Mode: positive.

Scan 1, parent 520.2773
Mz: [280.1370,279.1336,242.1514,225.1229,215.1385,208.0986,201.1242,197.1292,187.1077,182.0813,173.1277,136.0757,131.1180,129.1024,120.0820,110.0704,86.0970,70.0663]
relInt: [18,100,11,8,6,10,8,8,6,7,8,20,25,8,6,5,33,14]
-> Ion formula probably C25H38N5O7+. It comes off at 2.9 min.
Peak assignments: 279.1336 C14H19N2O4+; 225.1229 C11H17N2O3+; 215.1385 C10H19N2O3+; 208.0986 C14H12N2+•; 201.1242 C9H17N2O3+; 197.1292 C10H17N2O2+; 187.1077 C8H15N2O3+; 182.0813 C9H12NO3+; 173.1277 C8H17N2O2+; 136.0757 C8H10NO+; 131.1180 C6H15N2O+; 129.1024 C6H13N2O+; 110.0704 C5H8N3+; 86.0970 C5H12N+

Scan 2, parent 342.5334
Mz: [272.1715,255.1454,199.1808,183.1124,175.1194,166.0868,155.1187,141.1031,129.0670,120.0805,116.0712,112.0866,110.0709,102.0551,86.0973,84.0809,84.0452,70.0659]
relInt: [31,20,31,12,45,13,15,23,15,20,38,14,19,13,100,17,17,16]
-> Low-mass fragments fit 141.1031 C7H13N2O+, 116.0712 C5H10NO2+, 102.0551 C4H8NO2+, 86.0973 C5H12N+, 84.0809 C5H10N+, 84.0452 C4H6NO+, 70.0659 C4H8N+. Commonly read as 86.0973 (leucine or isoleucine immonium), 84.0809 (lysine or pipecolate immonium), 84.0452 (glutamate or glutamine fragment), though other structures fit. It comes off at 2.9 min.

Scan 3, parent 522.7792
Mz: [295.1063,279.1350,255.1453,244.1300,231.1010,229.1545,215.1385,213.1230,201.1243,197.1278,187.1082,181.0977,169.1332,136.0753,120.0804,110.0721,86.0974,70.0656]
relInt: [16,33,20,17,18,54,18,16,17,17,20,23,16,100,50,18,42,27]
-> Low-mass fragments fit 86.0974 C5H12N+, 70.0656 C4H8N+. Commonly read as 86.0974 (leucine or isoleucine immonium), 70.0656 (proline immonium), though other structures fit. It comes off at 3.0 min.

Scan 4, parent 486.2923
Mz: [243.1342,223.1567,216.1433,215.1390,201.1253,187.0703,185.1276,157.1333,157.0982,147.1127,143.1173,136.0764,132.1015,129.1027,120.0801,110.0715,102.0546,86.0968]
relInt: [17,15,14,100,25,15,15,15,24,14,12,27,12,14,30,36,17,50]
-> C22H40N5O7+; most likely C22H39N5O7 as [M+H]+. No structure assigned. It comes off at 3.0 min.
Peak assignments: 243.1342 C11H19N2O4+; 215.1390 C10H19N2O3+; 201.1253 C12H15N3+•; 185.1276 C9H17N2O2+; 157.1333 C8H17N2O+; 157.0982 C7H13N2O2+; 147.1127 C6H15N2O2+; 143.1173 C7H15N2O+; 136.0764 C8H10NO+; 132.1015 C6H14NO2+; 129.1027 C6H13N2O+; 110.0715 C5H8N3+; 102.0546 C4H8NO2+; 86.0968 C5H12N+

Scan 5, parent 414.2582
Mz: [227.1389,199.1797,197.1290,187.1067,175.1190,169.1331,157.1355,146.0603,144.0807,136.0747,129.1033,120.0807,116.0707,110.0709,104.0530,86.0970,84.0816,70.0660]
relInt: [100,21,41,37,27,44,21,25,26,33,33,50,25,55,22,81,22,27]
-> Low-mass fragments fit 144.0807 C10H10N+, 129.1033 C6H13N2O+, 116.0707 C5H10NO2+, 86.0970 C5H12N+, 84.0816 C5H10N+, 70.0660 C4H8N+. Commonly read as 86.0970 (leucine or isoleucine immonium), 84.0816 (lysine or pipecolate immonium), 70.0660 (proline immonium), though other structures fit. It comes off at 3.0 min.

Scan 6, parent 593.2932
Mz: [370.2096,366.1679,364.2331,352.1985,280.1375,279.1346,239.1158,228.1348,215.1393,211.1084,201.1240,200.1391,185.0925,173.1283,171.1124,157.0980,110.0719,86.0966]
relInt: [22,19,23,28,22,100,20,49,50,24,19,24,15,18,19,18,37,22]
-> Low-mass fragments fit 86.0966 C5H12N+. Commonly read as 86.0966 (leucine or isoleucine immonium), though other structures fit. It comes off at 3.0 min.

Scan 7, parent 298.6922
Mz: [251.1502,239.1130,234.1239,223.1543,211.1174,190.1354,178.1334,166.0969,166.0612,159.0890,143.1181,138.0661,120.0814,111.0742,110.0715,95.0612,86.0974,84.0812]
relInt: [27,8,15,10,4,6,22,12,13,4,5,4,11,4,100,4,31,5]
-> Low-mass fragments fit 86.0974 C5H12N+. Commonly read as 86.0974 (leucine or isoleucine immonium), though other structures fit. It comes off at 3.1 min.

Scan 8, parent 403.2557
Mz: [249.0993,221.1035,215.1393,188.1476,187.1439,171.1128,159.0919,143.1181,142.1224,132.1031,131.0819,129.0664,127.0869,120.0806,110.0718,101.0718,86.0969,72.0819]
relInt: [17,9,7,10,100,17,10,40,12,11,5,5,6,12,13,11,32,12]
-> Ion formula probably C18H35N4O6+. This scan alone may not settle the call. It comes off at 3.3 min.
Peak assignments: 215.1393 C10H19N2O3+ (C8H16N2O3 lost); 187.1439 C9H19N2O2+; 171.1128 C8H15N2O2+; 159.0919 C10H11N2+; 143.1181 C7H15N2O+; 142.1224 C8H16NO+; 131.0819 C5H11N2O2+; 129.0664 C5H9N2O2+; 127.0869 C6H11N2O+; 110.0718 C5H8N3+; 101.0718 C4H9N2O+; 86.0969 C5H12N+; 72.0819 C4H10N+

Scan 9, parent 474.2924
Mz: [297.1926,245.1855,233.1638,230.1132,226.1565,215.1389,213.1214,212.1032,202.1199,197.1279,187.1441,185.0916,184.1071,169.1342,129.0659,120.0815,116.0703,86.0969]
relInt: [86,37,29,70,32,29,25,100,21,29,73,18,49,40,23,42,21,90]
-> C21H40N5O7+; most likely C21H39N5O7 as [M+H]+. No structure assigned. It comes off at 3.3 min.
Peak assignments: 245.1855 C12H25N2O3+; 233.1638 C14H21N2O+; 230.1132 C9H16N3O4+; 215.1389 C10H19N2O3+; 213.1214 C8H15N5O2+•; 212.1032 C9H14N3O3+; 197.1279 C10H17N2O2+; 187.1441 C9H19N2O2+; 185.0916 C8H13N2O3+; 184.1071 C8H14N3O2+; 169.1342 C9H17N2O+; 129.0659 C5H9N2O2+; 116.0703 C5H10NO2+; 86.0969 C5H12N+

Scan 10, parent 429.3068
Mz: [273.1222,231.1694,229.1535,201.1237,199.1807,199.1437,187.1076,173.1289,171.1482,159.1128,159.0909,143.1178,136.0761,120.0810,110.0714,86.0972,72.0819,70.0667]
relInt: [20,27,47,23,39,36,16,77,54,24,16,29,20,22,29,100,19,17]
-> C21H41N4O5+; most likely C21H40N4O5 as [M+H]+. No structure assigned. This scan alone may not settle the call. It comes off at 3.4 min.
Peak assignments: 231.1694 C11H23N2O3+ (C10H18N2O2 lost); 229.1535 C11H21N2O3+; 201.1237 C9H17N2O3+; 199.1807 C11H23N2O+; 199.1437 C10H19N2O2+; 187.1076 C8H15N2O3+; 173.1289 C8H17N2O2+; 171.1482 C9H19N2O+; 159.1128 C7H15N2O2+; 159.0909 C10H11N2+; 143.1178 C7H15N2O+; 136.0761 C8H10NO+; 110.0714 C5H8N3+; 86.0972 C5H12N+; 72.0819 C4H10N+

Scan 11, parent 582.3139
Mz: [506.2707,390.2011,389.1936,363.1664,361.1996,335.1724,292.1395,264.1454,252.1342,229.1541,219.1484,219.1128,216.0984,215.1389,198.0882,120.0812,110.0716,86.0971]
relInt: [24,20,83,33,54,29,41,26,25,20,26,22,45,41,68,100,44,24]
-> Low-mass fragments fit 86.0971 C5H12N+. Commonly read as 86.0971 (leucine or isoleucine immonium), though other structures fit. It comes off at 3.5 min.

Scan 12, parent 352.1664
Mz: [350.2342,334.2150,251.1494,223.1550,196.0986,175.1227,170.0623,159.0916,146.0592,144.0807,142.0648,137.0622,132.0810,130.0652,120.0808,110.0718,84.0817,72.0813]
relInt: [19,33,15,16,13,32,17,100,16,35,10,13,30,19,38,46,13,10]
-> Likely Trp-Phe, NC(Cc1c[nH]c2ccccc12)C(=O)NC(Cc1ccccc1)C(=O)O or a close isomer (C20H21N3O3, [M+H]+). It comes off at 3.6 min.
Structure candidates for C20H21N3O3 [M+H]+, most likely first: Trp-Phe, NC(Cc1c[nH]c2ccccc12)C(=O)NC(Cc1ccccc1)C(=O)O (84%); H-phe-trp-oh, NC(Cc1ccccc1)C(=O)NC(Cc1c[nH]c2ccccc12)C(=O)O (3%); none of these (13%)
Peak assignments: 196.0986 C13H12N2+•; 175.1227 C11H15N2+ (C9H7NO3 lost); 159.0916 C10H11N2+ (C10H11NO3 lost); 146.0592 C9H8NO+; 144.0807 C10H10N+; 142.0648 C10H8N+; 132.0810 C9H10N+; 130.0652 C9H8N+; 110.0718 C5H8N3+; 84.0817 C5H10N+; 72.0813 C4H10N+

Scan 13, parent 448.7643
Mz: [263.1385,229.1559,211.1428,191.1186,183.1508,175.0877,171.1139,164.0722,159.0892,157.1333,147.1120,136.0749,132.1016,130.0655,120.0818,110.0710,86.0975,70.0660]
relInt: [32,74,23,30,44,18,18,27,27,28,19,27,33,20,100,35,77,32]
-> Low-mass fragments fit 147.1120 C6H15N2O2+, 130.0655 C9H8N+, 86.0975 C5H12N+, 70.0660 C4H8N+. Commonly read as 130.0655 (indole methylene), 86.0975 (leucine or isoleucine immonium), 70.0660 (proline immonium), though other structures fit. It comes off at 3.7 min.

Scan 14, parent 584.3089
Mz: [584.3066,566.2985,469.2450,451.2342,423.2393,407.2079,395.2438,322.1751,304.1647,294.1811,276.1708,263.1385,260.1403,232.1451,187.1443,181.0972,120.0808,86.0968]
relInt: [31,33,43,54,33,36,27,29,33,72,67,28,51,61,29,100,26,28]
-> Ion formula probably C30H42N5O7+. It comes off at 3.7 min.
Peak assignments: 584.3066 C30H42N5O7+ precursor; 566.2985 C30H40N5O6+ (H2O lost); 469.2450 C25H33N4O5+ (C5H9NO2 lost); 451.2342 C25H31N4O4+ (C5H11NO3 lost); 322.1751 C16H24N3O4+; 304.1647 C16H22N3O3+; 294.1811 C15H24N3O3+; 276.1708 C15H22N3O2+; 263.1385 C14H19N2O3+; 260.1403 C14H18N3O2+; 232.1451 C13H18N3O+; 187.1443 C9H19N2O2+; 181.0972 C9H13N2O2+; 86.0968 C5H12N+

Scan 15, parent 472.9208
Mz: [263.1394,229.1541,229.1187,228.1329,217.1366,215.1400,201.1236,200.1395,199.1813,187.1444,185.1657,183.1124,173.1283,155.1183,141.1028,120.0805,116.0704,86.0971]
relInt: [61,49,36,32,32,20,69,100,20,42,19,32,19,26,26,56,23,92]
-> Low-mass fragments fit 155.1183 C8H15N2O+, 141.1028 C7H13N2O+, 116.0704 C5H10NO2+, 86.0971 C5H12N+. Commonly read as 86.0971 (leucine or isoleucine immonium), though other structures fit. It comes off at 3.7 min.

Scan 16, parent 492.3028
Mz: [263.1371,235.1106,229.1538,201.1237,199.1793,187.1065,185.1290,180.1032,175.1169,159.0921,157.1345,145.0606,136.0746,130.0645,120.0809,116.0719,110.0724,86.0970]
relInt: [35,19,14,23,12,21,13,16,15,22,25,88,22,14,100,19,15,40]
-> Low-mass fragments fit 157.1345 C8H17N2O+, 145.0606 C5H9N2O3+, 130.0645 C9H8N+, 86.0970 C5H12N+. Commonly read as 86.0970 (leucine or isoleucine immonium), though other structures fit. It comes off at 3.7 min.

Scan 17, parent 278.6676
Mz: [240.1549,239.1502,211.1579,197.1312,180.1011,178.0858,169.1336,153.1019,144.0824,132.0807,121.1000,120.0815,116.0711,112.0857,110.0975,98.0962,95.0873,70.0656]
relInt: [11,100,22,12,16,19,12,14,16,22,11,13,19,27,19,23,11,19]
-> Low-mass fragments fit 70.0656 C4H8N+. Commonly read as 70.0656 (proline immonium), though other structures fit. It comes off at 3.8 min.

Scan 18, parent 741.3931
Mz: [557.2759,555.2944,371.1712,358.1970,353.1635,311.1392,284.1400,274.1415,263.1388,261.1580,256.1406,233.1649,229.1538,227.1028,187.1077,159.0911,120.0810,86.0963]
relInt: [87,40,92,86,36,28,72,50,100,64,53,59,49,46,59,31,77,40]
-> C36H53N8O9+; most likely C36H52N8O9 as [M+H]+. No structure assigned. This scan alone may not settle the call. It comes off at 3.8 min.
Peak assignments: 311.1392 C18H19N2O3+; 284.1400 C16H18N3O2+; 263.1388 C14H19N2O3+; 233.1649 C14H21N2O+; 229.1538 C11H21N2O3+; 187.1077 C8H15N2O3+; 159.0911 C10H11N2+; 86.0963 C5H12N+

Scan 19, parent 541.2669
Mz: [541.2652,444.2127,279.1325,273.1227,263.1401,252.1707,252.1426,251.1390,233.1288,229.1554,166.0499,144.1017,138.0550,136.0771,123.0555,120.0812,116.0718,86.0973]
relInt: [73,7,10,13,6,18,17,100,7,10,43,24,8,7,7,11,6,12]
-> Low-mass fragments fit 86.0973 C5H12N+. It comes off at 3.8 min.

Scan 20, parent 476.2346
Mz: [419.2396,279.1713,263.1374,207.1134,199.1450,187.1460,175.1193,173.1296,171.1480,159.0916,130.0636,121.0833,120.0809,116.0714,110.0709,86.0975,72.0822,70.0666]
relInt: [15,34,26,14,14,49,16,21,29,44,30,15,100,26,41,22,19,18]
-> Low-mass fragments fit 159.0916 C10H11N2+, 116.0714 C5H10NO2+, 86.0975 C5H12N+. Commonly read as 159.0916 (tryptophan immonium), 86.0975 (leucine or isoleucine immonium), though other structures fit. It comes off at 3.9 min.

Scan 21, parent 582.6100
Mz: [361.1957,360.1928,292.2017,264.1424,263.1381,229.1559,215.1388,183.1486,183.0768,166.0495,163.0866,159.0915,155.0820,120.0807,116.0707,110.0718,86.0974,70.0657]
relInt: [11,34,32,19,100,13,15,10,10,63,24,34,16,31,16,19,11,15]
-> Low-mass fragments fit 159.0915 C10H11N2+, 116.0707 C5H10NO2+, 86.0974 C5H12N+, 70.0657 C4H8N+. Commonly read as 159.0915 (tryptophan immonium), 70.0657 (proline immonium), though other structures fit. It comes off at 3.9 min.

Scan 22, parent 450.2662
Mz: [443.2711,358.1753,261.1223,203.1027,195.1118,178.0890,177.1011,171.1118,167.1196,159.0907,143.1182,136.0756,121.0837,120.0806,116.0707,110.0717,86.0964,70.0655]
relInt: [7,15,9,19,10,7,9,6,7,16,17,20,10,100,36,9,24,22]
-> Low-mass fragments fit 116.0707 C5H10NO2+, 86.0964 C5H12N+, 70.0655 C4H8N+. Commonly read as 86.0964 (leucine or isoleucine immonium), 70.0655 (proline immonium), though other structures fit. It comes off at 3.9 min.

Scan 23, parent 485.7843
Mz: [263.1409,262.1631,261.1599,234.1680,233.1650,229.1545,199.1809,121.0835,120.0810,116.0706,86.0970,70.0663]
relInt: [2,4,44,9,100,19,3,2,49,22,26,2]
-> Low-mass fragments fit 116.0706 C5H10NO2+, 86.0970 C5H12N+. Commonly read as 86.0970 (leucine or isoleucine immonium), though other structures fit. It comes off at 4.0 min.

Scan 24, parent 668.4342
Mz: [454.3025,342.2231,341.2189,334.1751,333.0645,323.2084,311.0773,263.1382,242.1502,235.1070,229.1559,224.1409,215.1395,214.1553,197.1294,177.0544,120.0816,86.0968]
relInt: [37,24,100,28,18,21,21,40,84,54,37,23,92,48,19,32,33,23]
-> Ion formula probably C32H58N7O8+. This spectrum alone may not be enough to confirm it. It comes off at 4.0 min.
Peak assignments: 454.3025 C22H40N5O5+; 263.1382 C14H19N2O3+; 242.1502 C11H20N3O3+; 235.1070 C12H15N2O3+; 229.1559 C11H21N2O3+; 215.1395 C10H19N2O3+; 214.1553 C10H20N3O2+; 197.1294 C10H17N2O2+; 177.0544 C10H9O3+; 86.0968 C5H12N+

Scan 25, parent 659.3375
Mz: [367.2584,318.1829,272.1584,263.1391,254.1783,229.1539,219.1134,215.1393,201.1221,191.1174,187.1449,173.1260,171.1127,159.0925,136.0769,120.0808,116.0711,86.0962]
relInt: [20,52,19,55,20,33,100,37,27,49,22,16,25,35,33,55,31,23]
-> Ion formula probably C32H47N6O9+. This spectrum alone may not be enough to confirm it. It comes off at 4.1 min.
Peak assignments: 272.1584 C10H20N6O3+•; 263.1391 C14H19N2O3+; 254.1783 C17H22N2+•; 229.1539 C11H21N2O3+; 219.1134 C12H15N2O2+; 215.1393 C10H19N2O3+; 191.1174 C11H15N2O+; 187.1449 C9H19N2O2+; 171.1127 C8H15N2O2+; 159.0925 C10H11N2+; 116.0711 C5H10NO2+; 86.0962 C5H12N+

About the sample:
Sample origin: Mus musculus
Acquired on: maXis
Preparation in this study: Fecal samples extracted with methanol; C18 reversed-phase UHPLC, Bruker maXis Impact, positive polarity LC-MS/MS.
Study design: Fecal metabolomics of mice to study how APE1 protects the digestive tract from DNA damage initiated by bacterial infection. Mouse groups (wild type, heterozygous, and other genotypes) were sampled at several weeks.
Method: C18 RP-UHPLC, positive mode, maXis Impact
Material: feces
Extract: methanol
Data set: SEED Mouse Fecal
Keywords: mouse, fecal, SEED
